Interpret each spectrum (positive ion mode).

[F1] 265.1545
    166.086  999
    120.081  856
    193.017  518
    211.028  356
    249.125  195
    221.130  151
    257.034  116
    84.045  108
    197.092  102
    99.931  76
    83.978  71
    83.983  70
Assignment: Ion C14H21N2O3+, likely [M+H]+ of C14H20N2O3; structure open. Likely class: Carboxylic acids and derivatives. It comes off at 4.0 min.
Chance of each structure for C14H20N2O3 [M+H]+: 2-(5-aminopentanoylamino)-3-phenylpropanoic acid, NCCCCC(=O)NC(Cc1ccccc1)C(=O)O, p=0.11 | 2-(butan-2-ylcarbamoylamino)-3-phenylpropanoic acid, CCC(C)NC(=O)NC(Cc1ccccc1)C(=O)O, p=0.11 | Phenamide, CC(C)(N)CC(=O)NC(Cc1ccccc1)C(=O)O, p=0.09 | Valylphenylalanine, CC(C)C(N)C(=O)NC(Cc1ccccc1)C(=O)O, p=0.04 | something else, p=0.65
Peak formulas, by exact mass: 84.045 C4H6NO+ loss of C10H15NO2 | 120.081 C8H10N+ loss of C6H11NO3 | 166.086 C9H12NO2+ loss of C5H9NO | 197.092 C9H13N2O3+ loss of C5H8 | 221.130 C12H17N2O2+ loss of C2H4O | 249.125 C13H17N2O3+ loss of CH4

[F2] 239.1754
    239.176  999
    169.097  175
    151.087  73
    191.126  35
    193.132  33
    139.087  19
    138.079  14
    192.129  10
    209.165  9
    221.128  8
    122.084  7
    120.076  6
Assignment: Tentative composition C13H23N2O2+. It comes off at 4.0 min.
Peak formulas, by exact mass: 139.087 C7H11N2O+ loss of C6H12O | 151.087 C8H11N2O+ loss of C5H12O | 169.097 C8H13N2O2+ loss of C5H10 | 209.165 C12H21N2O+ loss of CH2O | 239.176 C13H23N2O2+ (precursor)

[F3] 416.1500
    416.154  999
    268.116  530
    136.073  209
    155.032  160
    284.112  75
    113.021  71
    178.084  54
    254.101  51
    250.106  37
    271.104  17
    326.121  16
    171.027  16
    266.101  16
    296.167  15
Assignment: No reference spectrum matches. Tentative formulas, best first: C20H27NNaO5S+ 0.08. It comes off at 4.0 min.

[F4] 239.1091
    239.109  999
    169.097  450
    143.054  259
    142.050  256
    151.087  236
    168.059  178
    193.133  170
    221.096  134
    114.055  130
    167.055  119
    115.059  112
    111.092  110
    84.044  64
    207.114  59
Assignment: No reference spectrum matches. Formula: undetermined. It comes off at 4.1 min.

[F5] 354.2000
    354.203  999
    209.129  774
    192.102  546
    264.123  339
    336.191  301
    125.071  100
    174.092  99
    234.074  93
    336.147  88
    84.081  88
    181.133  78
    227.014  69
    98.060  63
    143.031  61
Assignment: Tentative composition C17H28N3O5+. It comes off at 4.1 min.
Peak formulas, by exact mass: 84.081 C5H10N+ | 98.060 C5H8NO+ | 125.071 C6H9N2O+ | 174.092 C11H12NO+ loss of C6H16N2O4 | 181.133 C10H17N2O+ loss of C7H11NO4 | 192.102 C11H14NO2+ loss of C6H14N2O3 | 209.129 C11H17N2O2+ loss of C6H11NO3 | 264.123 C14H18NO4+ loss of C3H10N2O | 336.191 C17H26N3O4+ loss of H2O | 354.203 C17H28N3O5+ (precursor)

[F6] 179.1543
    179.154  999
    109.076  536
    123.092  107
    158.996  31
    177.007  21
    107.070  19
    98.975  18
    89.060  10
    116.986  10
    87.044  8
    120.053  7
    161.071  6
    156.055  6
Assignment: Ion C11H19N2+, likely [M+H]+ of C11H18N2; structure open. This scan alone may not settle the call. It comes off at 4.2 min.
Peak formulas, by exact mass: 109.076 C6H9N2+ loss of C5H10 | 123.092 C7H11N2+ loss of C4H8 | 179.154 C11H19N2+ (precursor)

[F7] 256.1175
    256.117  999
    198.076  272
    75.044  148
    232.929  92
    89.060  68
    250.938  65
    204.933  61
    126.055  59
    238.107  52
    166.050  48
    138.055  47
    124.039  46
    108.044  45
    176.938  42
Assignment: Tentative composition C12H18NO5+. The call may need more than this one scan. It comes off at 4.3 min.
Peak formulas, by exact mass: 75.044 C3H7O2+ loss of C9H11NO3 | 89.060 C4H9O2+ loss of C8H9NO3 | 108.044 C6H6NO+ loss of C6H12O4 | 124.039 C6H6NO2+ loss of C6H12O3 | 126.055 C6H8NO2+ loss of C6H10O3 | 138.055 C7H8NO2+ loss of C5H10O3 | 166.050 C8H8NO3+ loss of C4H10O2 | 198.076 C9H12NO4+ loss of C3H6O | 238.107 C12H16NO4+ loss of H2O | 256.117 C12H18NO5+ (precursor)

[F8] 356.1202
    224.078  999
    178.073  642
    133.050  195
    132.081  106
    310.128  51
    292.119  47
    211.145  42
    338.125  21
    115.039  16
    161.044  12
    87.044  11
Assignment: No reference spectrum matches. Formula: undetermined. Neutral losses: C5H8O4 to 224.078. Low-mass fragments fit 132.081 C9H10N+. It comes off at 4.4 min.

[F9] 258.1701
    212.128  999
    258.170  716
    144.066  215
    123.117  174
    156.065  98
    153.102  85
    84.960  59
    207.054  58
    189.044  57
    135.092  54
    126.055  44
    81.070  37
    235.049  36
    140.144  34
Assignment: Ion C13H24NO4+, likely [M+H]+ of C13H23NO4; structure open. It comes off at 4.4 min.
Chance of each structure for C13H23NO4 [M+H]+: CCOCC(C(C)C)N1CC(C(=O)O)CCC1=O, p=0.13 | something else, p=0.87
Peak formulas, by exact mass: 123.117 C9H15+ loss of C4H9NO4 | 126.055 C6H8NO2+ loss of C7H16O2 | 144.066 C6H10NO3+ loss of C7H14O | 156.065 C7H10NO3+ loss of C6H14O | 212.128 C11H18NO3+ loss of C2H6O | 258.170 C13H24NO4+ (precursor)

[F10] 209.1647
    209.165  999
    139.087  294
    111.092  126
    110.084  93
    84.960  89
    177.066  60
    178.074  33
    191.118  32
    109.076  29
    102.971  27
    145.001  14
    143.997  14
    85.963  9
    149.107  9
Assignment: Ion C12H21N2O+, likely [M+H]+ of C12H20N2O; structure open. It comes off at 4.5 min.
Peak formulas, by exact mass: 109.076 C6H9N2+ loss of C6H12O | 111.092 C6H11N2+ loss of C6H10O | 139.087 C7H11N2O+ loss of C5H10 | 209.165 C12H21N2O+ (precursor)

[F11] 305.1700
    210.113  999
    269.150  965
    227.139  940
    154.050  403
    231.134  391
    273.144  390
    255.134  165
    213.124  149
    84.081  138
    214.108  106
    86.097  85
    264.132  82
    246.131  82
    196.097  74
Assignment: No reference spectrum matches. Tentative formulas, best first: C13H25N2O6+ 0.85. If right, neutral C13H24N2O6, [M+H]+. If C13H25N2O6+: assigned ions: 273.144 C12H21N2O5+, 269.150 C13H21N2O4+, 255.134 C12H19N2O4+, 231.134 C10H19N2O4+, 227.139 C11H19N2O3+, 214.108 C10H16NO4+, 213.124 C10H17N2O3+, 210.113 C11H16NO3+, 196.097 C10H14NO3+, 154.050 C7H8NO3+, 86.097 C5H12N+, 84.081 C5H10N+. Neutral losses: CH4O to 273.144, 2 H2O to 269.150, C3H9NO2 to 214.108. It comes off at 4.5 min.

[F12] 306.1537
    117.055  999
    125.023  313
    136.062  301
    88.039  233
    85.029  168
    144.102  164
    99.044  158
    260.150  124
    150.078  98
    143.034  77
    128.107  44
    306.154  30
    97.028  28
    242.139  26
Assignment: Ion formula C13H24NO7+; adduct and structure open. This scan alone may not settle the call. It comes off at 4.6 min.
Peak formulas, by exact mass: 85.029 C4H5O2+ | 88.039 C3H6NO2+ | 99.044 C5H7O2+ | 117.055 C5H9O3+ loss of C8H15NO4 | 125.023 C6H5O3+ loss of C7H19NO4 | 128.107 C7H14NO+ loss of C6H10O6 | 143.034 C6H7O4+ loss of C7H17NO3 | 144.102 C7H14NO2+ loss of C6H10O5 | 260.150 C12H22NO5+ loss of CH2O2 | 306.154 C13H24NO7+ (precursor)

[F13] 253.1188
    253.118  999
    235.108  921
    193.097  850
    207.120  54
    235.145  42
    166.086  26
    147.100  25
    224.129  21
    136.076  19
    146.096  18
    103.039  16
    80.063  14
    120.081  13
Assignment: Ion C12H17N2O4+, likely [M+H]+ of C12H16N2O4; structure open. It comes off at 4.6 min.
Chance of each structure for C12H16N2O4 [M+H]+: 3-ethyl-2,5-pyrazinedipropanoic acid, CCc1nc(CCC(=O)O)cnc1CCC(=O)O, p=0.10 | something else, p=0.90
Peak formulas, by exact mass: 193.097 C10H13N2O2+ loss of C2H4O2 | 235.108 C12H15N2O3+ loss of H2O | 253.118 C12H17N2O4+ (precursor)

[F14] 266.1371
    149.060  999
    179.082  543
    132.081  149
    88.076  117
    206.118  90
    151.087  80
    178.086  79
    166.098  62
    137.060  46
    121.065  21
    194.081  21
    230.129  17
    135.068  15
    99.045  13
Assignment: Ion C12H21NNaO4+, likely [M+Na]+ of C12H21NO4; structure open. This ion alone may not settle the call. It comes off at 4.7 min.
Peak formulas, by exact mass: 88.076 C4H10NO+ loss of C8H11NaO3 | 132.081 C9H10N+ loss of C3H11NaO4 | 137.060 C8H9O2+ loss of C4H12NNaO2 | 149.060 C9H9O2+ loss of C3H12NNaO2 | 178.086 C10H12NO2+ loss of C2H9NaO2 | 206.118 C12H16NO2+ loss of H5NaO2

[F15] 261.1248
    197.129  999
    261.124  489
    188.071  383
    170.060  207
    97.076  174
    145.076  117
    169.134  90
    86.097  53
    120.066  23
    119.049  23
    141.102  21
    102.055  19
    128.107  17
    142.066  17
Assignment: Tentative composition C14H17N2O3+. It comes off at 4.7 min.

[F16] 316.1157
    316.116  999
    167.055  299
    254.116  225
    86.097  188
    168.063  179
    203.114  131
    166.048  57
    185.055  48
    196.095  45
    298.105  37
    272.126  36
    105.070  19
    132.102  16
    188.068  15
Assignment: Ion C15H19NNaO5+, likely [M+Na]+ of C15H19NO5; structure open. It comes off at 4.7 min.
Peak formulas, by exact mass: 86.097 C5H12N+ | 105.070 C8H9+ | 132.102 C6H14NO2+ loss of C9H5NaO3 | 166.048 C6H9NNaO3+ loss of C9H10O2 | 168.063 C6H11NNaO3+ loss of C9H8O2 | 188.068 C9H11NNaO2+ loss of C6H8O3 | 196.095 C8H15NNaO3+ loss of C7H4O2 | 254.116 C14H17NNaO2+ loss of CH2O3 | 272.126 C14H19NNaO3+ loss of CO2 | 298.105 C15H17NNaO4+ loss of H2O | 316.116 C15H19NNaO5+ (precursor)

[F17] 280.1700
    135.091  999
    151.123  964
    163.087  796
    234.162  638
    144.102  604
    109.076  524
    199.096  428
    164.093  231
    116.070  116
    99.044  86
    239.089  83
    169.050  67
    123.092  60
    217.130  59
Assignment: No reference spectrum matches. Formula: undetermined. Low-mass fragments fit 116.070 C5H10NO2+. It comes off at 4.7 min.

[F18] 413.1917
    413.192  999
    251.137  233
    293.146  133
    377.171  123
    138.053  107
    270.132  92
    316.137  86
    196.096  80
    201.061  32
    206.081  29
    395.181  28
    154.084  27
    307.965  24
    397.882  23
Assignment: Tentative composition C17H30N2NaO8+. It comes off at 4.8 min.
Peak formulas, by exact mass: 138.053 C5H9NNaO2+ | 154.084 C6H13NNaO2+ | 201.061 C5H13O8+ | 206.081 C11H12NO3+ | 251.137 C11H20N2NaO3+ loss of C6H10O5 | 270.132 C11H21NNaO5+ loss of C6H9NO3 | 293.146 C13H22N2NaO4+ loss of C4H8O4 | 395.181 C17H28N2NaO7+ loss of H2O | 413.192 C17H30N2NaO8+ (precursor)

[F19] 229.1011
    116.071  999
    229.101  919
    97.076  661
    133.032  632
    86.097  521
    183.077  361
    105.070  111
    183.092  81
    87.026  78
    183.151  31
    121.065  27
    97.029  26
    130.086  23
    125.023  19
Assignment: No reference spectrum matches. Tentative formulas, best first: C10H17N2O2S+ 0.87. If right, neutral C10H16N2O2S, [M+H]+. If C10H17N2O2S+: assigned ions: 133.032 C5H9O2S+, 116.071 C5H10NO2+, 105.070 C8H9+, 97.076 C5H9N2+, 87.026 C4H7S+, 86.097 C5H12N+. It comes off at 4.8 min.

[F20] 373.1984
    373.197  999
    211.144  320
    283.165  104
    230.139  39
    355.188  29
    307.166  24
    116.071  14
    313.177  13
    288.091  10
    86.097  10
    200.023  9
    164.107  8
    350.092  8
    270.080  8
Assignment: Tentative composition C17H29N2O7+. This ion alone may not settle the call. It comes off at 4.9 min.
Peak formulas, by exact mass: 116.071 C5H10NO2+ | 211.144 C11H19N2O2+ loss of C6H10O5 | 230.139 C11H20NO4+ loss of C6H9NO3 | 283.165 C14H23N2O4+ loss of C3H6O3 | 307.166 C16H23N2O4+ loss of CH6O3 | 313.177 C15H25N2O5+ loss of C2H4O2 | 355.188 C17H27N2O6+ loss of H2O | 373.197 C17H29N2O7+ (precursor)

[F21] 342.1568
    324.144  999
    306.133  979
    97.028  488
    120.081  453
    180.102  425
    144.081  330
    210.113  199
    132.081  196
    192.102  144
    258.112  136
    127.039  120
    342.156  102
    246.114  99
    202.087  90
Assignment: Ion C16H24NO7+, likely [M+H]+ of C16H23NO7; structure open. This scan alone may not settle the call. It comes off at 4.9 min.
Chance of each structure for C16H23NO7 [M+H]+: COC(=O)C(Cc1ccccc1)NCC(=O)C(O)C(O)C(O)CO, p=0.14 | COC(=O)C(Cc1ccccc1)NCC1(O)OC(CO)C(O)C1O (in silico), p=0.05 | something else, p=0.81
Peak formulas, by exact mass: 97.028 C5H5O2+ | 120.081 C8H10N+ | 127.039 C6H7O3+ | 132.081 C9H10N+ | 144.081 C10H10N+ loss of C6H14O7 | 180.102 C10H14NO2+ loss of C6H10O5 | 192.102 C11H14NO2+ loss of C5H10O5 | 210.113 C11H16NO3+ loss of C5H8O4 | 246.114 C14H16NO3+ loss of C2H8O4 | 258.112 C15H16NO3+ loss of CH8O4 | 306.133 C16H20NO5+ loss of 2 H2O | 324.144 C16H22NO6+ loss of H2O | 342.156 C16H24NO7+ (precursor)

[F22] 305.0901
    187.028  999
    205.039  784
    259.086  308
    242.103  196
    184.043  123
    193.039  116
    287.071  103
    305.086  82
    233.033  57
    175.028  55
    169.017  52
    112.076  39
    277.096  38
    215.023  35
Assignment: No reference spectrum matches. Tentative formulas, best first: C10H17N4O5S+ 0.09. Neutral losses: CH2O2 to 259.086. It comes off at 4.9 min.

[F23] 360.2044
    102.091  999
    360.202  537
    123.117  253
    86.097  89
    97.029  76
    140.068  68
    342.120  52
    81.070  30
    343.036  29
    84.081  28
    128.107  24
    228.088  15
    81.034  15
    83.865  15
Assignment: Tentative composition C17H30NO7+. This scan alone may not settle the call. It comes off at 4.9 min.
Peak formulas, by exact mass: 86.097 C5H12N+ | 97.029 C5H5O2+ | 102.091 C5H12NO+ | 123.117 C9H15+ | 360.202 C17H30NO7+ (precursor)

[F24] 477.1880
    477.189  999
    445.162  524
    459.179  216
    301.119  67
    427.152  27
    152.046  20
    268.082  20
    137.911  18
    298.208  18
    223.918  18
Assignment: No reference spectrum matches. Tentative formulas, best first: C23H29N2O9+ 0.33. Neutral losses: H2O to 459.179, CH4O to 445.162. It comes off at 5.0 min.

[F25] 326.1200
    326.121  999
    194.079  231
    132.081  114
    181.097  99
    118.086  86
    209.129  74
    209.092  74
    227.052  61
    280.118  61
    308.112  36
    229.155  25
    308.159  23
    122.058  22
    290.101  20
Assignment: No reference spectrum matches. Tentative formulas, best first: C11H24N3O4S2+ 0.35. Neutral losses: C5H8O4 to 194.079. Low-mass fragments fit 132.081 C9H10N+, 118.086 C5H12NO2+. It comes off at 5.1 min.

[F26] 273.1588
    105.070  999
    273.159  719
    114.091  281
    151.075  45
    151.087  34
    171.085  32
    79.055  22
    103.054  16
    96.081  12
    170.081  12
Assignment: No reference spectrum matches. Tentative formulas, best first: C16H21N2O2+ 0.57. If right, neutral C16H20N2O2, [M+H]+. If C16H21N2O2+: peaks explained: 151.075 C9H11O2+, 114.091 C6H12NO+, 105.070 C8H9+. It comes off at 5.1 min.

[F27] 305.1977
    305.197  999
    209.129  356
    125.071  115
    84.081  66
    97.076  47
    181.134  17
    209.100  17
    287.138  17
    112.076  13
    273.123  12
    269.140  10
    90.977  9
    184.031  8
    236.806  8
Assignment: Ion C16H25N4O2+, likely [M+H]+ of C16H24N4O2; structure open. It comes off at 5.2 min.
Peak formulas, by exact mass: 84.081 C5H10N+ | 97.076 C5H9N2+ | 125.071 C6H9N2O+ loss of C10H16N2O | 181.134 C10H17N2O+ loss of C6H8N2O | 209.129 C11H17N2O2+ loss of C5H8N2 | 305.197 C16H25N4O2+ (precursor)

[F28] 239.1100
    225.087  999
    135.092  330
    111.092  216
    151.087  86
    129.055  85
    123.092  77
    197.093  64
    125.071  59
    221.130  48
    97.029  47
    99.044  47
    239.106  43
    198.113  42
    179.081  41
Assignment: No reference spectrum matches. Formula: undetermined. Low-mass fragments fit 111.092 C6H11N2+. It comes off at 5.2 min.

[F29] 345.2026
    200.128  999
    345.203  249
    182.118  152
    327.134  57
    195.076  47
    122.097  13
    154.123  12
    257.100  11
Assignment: Ion C16H29N2O6+, likely [M+H]+ of C16H28N2O6; structure open. Likely class: Carboxylic acids and derivatives. It comes off at 5.3 min.
Peak formulas, by exact mass: 182.118 C10H16NO2+ loss of C6H13NO4 | 200.128 C10H18NO3+ loss of C6H11NO3 | 345.203 C16H29N2O6+ (precursor)

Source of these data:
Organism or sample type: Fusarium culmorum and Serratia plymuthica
MS platform: Q-Exactive
Preparation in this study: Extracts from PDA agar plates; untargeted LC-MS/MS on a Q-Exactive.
Study design: Interaction between the fungus Fusarium culmorum and the bacterium Serratia plymuthica grown on PDA agar plates. Extracts from the interaction zone are compared with the monocultures and the medium alone using untargeted metabolomics.
Treatment: co-culture interaction zone
Medium: PDA agar
Data set: Fusarium - Serratia Interaction
Repository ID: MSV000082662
